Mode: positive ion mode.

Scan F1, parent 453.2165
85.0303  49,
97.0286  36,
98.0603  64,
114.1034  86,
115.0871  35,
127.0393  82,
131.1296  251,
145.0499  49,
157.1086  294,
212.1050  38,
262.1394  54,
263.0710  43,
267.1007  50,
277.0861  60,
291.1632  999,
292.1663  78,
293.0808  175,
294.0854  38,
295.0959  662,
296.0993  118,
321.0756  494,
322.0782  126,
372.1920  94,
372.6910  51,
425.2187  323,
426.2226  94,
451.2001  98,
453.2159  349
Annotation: Mass differences fit C6H10O5 to 291.1632. By mass alone: 157.1086 C6H13N4O+, 131.1296 C5H15N4+, 127.0393 C6H7O3+, 98.0603 C5H8NO+. tR 3.2 min.

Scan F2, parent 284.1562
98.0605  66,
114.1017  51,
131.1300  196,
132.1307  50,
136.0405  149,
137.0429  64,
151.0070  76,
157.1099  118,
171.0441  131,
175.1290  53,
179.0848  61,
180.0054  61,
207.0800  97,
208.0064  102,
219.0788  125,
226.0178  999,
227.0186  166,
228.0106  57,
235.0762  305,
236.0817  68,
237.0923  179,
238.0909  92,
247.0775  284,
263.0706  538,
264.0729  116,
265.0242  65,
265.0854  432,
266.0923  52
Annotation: By mass alone: 131.1300 C5H15N4+. tR 3.4 min.

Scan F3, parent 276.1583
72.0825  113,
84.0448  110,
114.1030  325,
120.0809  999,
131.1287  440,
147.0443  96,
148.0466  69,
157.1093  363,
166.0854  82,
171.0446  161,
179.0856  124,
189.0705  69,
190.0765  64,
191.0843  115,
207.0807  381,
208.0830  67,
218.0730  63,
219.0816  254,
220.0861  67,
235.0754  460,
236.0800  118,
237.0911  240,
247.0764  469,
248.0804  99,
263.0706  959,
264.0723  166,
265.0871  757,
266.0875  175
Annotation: By mass alone: 120.0809 C8H10N+, 114.1030 C5H12N3+, 84.0448 C4H6NO+. Commonly read as 120.0809 (phenylalanine immonium), though other structures fit. tR 3.3 min.

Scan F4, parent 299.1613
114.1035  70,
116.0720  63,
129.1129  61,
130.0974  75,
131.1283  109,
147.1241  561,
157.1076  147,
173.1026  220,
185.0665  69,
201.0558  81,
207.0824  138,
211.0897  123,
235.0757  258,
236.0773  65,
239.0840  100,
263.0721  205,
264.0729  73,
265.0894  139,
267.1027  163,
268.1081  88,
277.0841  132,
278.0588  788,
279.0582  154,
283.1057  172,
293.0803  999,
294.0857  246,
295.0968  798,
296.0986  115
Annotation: By mass alone: 147.1241 C5H15N4O+, 130.0974 C5H12N3O+. tR 3.4 min.

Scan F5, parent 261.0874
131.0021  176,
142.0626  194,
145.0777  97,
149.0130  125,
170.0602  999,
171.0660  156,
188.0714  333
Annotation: [M+H]+ of C13H12N2O4; best candidate, uncertain: O=C(O)C1Cc2c([nH]c3ccccc23)C(C(=O)O)N1. tR 1.9 min.
Candidates for C13H12N2O4 [M+H]+, with the chance of each: O=C(O)C1Cc2c([nH]c3ccccc23)C(C(=O)O)N1: 0.58 | other: 0.42
Annotated peaks: m/z 188.0714 C11H10NO2+ (C2H3NO2 lost) | m/z 170.0602 C11H8NO+ (C2H5NO3 lost)

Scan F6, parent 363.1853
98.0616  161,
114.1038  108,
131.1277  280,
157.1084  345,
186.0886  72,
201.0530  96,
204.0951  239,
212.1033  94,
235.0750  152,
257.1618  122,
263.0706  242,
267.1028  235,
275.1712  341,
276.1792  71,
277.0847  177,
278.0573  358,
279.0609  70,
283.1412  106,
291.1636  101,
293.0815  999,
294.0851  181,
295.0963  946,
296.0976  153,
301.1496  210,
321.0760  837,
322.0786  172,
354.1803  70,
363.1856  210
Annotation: By mass alone: 157.1084 C6H13N4O+. tR 3.5 min.

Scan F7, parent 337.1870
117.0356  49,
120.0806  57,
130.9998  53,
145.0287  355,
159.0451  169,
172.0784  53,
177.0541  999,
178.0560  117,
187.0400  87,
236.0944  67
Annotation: Tentative composition C16H25N4O4+. This ion alone may not settle the call. tR 3.0 min.
Annotated peaks: m/z 177.0541 C10H9O3+ (C6H16N4O lost) | m/z 159.0451 C10H7O2+ (C6H18N4O2 lost) | m/z 145.0287 C9H5O2+ (C7H20N4O2 lost) | m/z 120.0806 C8H10N+

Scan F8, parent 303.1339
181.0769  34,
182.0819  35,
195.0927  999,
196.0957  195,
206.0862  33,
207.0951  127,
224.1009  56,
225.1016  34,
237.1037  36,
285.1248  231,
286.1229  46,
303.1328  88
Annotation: [M+H]+ of C16H18N2O4; best candidate, uncertain: Aspergillspin B, OCC(O)C(O)CC(O)c1nccc2c1[nH]c1ccccc12. Class: Harmala alkaloids. tR 2.8 min.
Candidates for C16H18N2O4 [M+H]+, with the chance of each: Aspergillspin B, OCC(O)C(O)CC(O)c1nccc2c1[nH]c1ccccc12: 0.63 | other: 0.37
Annotated peaks: m/z 303.1328 C16H19N2O4+ precursor | m/z 285.1248 C16H17N2O3+ (H2O lost) | m/z 195.0927 C13H11N2+ (C3H8O4 lost)

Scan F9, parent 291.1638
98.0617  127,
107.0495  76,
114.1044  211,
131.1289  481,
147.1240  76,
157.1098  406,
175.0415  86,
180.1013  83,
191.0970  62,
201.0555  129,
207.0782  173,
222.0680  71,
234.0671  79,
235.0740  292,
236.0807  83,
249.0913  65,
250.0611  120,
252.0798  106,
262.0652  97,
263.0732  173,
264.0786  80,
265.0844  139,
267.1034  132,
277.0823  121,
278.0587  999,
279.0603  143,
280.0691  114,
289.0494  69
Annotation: By mass alone: 147.1240 C5H15N4O+, 131.1289 C5H15N4+. tR 3.3 min.

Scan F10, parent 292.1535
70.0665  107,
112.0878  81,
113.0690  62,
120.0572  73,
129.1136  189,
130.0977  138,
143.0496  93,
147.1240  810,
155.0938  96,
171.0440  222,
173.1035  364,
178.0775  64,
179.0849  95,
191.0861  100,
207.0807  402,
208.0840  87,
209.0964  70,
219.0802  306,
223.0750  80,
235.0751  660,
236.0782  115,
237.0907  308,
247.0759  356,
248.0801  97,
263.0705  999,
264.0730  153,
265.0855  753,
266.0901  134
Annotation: By mass alone: 173.1035 C6H13N4O2+, 147.1240 C5H15N4O+, 130.0977 C5H12N3O+, 129.1136 C5H13N4+. tR 3.2 min.

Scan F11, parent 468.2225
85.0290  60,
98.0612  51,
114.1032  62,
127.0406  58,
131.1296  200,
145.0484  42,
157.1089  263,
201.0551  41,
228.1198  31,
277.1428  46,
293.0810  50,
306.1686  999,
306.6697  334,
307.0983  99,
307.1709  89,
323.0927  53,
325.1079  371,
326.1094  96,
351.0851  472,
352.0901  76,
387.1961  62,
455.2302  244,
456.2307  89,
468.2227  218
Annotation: By mass alone: 157.1089 C6H13N4O+, 131.1296 C5H15N4+, 85.0290 C4H5O2+. tR 3.2 min.

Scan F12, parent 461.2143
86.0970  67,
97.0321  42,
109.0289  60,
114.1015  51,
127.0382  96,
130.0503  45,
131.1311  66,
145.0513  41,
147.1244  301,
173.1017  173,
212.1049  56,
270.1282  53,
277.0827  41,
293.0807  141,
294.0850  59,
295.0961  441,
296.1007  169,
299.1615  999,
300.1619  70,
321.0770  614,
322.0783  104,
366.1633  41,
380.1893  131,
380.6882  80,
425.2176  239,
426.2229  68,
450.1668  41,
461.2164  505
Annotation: Mass differences fit C6H10O5 to 299.1615. By mass alone: 147.1244 C5H15N4O+, 109.0289 C6H5O2+, 86.0970 C5H12N+. tR 3.1 min.

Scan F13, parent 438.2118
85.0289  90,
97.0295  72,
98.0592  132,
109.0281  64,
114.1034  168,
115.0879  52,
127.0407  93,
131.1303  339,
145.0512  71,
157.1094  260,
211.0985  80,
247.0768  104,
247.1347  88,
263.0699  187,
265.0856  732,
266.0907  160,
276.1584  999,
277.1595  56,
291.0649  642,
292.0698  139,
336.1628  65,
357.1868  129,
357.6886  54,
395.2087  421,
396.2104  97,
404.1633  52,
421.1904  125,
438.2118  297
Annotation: Mass differences fit C6H10O5 to 276.1584. By mass alone: 145.0512 C7H5N4+, 85.0289 C4H5O2+. tR 3.2 min.

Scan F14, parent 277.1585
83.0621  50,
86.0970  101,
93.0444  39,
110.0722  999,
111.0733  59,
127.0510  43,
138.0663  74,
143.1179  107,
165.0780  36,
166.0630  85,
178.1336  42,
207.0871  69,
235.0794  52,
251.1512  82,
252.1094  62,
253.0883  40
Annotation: By mass alone: 86.0970 C5H12N+. tR 2.2 min.

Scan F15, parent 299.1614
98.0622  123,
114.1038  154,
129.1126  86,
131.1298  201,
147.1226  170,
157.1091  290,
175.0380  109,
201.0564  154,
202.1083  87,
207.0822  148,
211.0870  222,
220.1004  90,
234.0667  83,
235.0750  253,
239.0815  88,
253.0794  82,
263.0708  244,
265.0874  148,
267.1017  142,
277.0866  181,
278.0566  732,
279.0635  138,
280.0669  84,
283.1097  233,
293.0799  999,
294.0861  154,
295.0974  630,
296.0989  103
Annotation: By mass alone: 157.1091 C6H13N4O+, 131.1298 C5H15N4+. tR 3.4 min.

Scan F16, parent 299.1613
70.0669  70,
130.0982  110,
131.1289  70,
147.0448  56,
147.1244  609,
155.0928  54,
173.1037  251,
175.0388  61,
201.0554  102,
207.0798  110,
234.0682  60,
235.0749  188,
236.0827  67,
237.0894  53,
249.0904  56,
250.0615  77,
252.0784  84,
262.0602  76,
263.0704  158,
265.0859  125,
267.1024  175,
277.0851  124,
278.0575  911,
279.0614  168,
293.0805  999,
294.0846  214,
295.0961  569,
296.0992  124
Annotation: By mass alone: 147.1244 C5H15N4O+, 131.1289 C5H15N4+. tR 3.4 min.

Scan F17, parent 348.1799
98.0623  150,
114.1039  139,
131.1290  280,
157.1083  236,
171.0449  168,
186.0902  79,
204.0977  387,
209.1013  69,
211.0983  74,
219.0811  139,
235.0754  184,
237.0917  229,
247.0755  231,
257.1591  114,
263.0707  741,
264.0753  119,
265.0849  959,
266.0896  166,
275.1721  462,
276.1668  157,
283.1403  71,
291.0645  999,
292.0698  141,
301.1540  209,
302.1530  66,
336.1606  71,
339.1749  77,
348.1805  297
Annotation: By mass alone: 157.1083 C6H13N4O+, 131.1290 C5H15N4+. tR 3.4 min.

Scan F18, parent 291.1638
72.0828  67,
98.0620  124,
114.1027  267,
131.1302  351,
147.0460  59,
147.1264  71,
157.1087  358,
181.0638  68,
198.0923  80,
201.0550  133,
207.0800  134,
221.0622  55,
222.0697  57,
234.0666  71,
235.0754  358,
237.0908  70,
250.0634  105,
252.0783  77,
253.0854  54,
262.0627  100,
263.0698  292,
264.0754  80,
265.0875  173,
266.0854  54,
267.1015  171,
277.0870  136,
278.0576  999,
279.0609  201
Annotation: By mass alone: 114.1027 C5H12N3+. tR 3.3 min.

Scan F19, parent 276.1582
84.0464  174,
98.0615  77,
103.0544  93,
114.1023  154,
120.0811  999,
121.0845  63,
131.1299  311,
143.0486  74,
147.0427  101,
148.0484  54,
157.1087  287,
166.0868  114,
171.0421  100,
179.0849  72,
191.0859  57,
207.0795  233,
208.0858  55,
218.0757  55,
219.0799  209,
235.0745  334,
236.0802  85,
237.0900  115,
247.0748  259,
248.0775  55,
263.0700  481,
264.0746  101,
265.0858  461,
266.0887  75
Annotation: By mass alone: 157.1087 C6H13N4O+, 131.1299 C5H15N4+, 120.0811 C8H10N+, 114.1023 C5H12N3+, 103.0544 C8H7+. Commonly read as 120.0811 (phenylalanine immonium), though other structures fit. tR 3.4 min.

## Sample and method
Source given for the study: food metagenome
Mass spectrometer: maXis
Extract: ethanol
Material: food and beverage
Method: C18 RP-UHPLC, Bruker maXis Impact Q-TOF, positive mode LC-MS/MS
Study: Global Foodomics dataset 3500
MassIVE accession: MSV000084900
